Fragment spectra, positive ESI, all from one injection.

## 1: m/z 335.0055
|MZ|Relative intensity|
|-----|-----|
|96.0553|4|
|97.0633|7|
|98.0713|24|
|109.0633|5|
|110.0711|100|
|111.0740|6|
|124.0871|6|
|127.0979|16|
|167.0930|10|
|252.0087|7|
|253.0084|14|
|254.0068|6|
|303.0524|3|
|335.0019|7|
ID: Low-mass fragments fit 127.0979 C5H11N4+, 110.0711 C5H8N3+, 98.0713 C4H8N3+. Often a marker: 110.0711 (histidine immonium); isomers are possible. No formula scored well. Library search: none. tR 4.1 min.

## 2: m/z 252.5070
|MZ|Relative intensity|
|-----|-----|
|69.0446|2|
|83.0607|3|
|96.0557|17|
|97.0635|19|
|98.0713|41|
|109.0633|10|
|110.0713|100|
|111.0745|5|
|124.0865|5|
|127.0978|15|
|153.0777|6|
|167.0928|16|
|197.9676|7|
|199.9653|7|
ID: No formula scored well. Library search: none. tR 4.1 min.

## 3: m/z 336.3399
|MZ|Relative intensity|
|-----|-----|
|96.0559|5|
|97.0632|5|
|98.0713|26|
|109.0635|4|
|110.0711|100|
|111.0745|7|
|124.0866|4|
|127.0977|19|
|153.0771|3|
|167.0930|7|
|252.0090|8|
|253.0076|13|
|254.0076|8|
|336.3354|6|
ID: Low-mass fragments fit 127.0977 C5H11N4+, 110.0711 C5H8N3+, 98.0713 C4H8N3+. Often a marker: 110.0711 (histidine immonium); isomers are possible. No formula scored well. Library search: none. tR 4.1 min.

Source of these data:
Organism or sample type: Suberea (sponge)
Sample: extract: dichloromethane-methanol (1:1); method: C18 reversed phase, positive ESI, Bruker ImpactII Qq-TOF; material: frozen sponge tissue; setting: Solomon Islands
Data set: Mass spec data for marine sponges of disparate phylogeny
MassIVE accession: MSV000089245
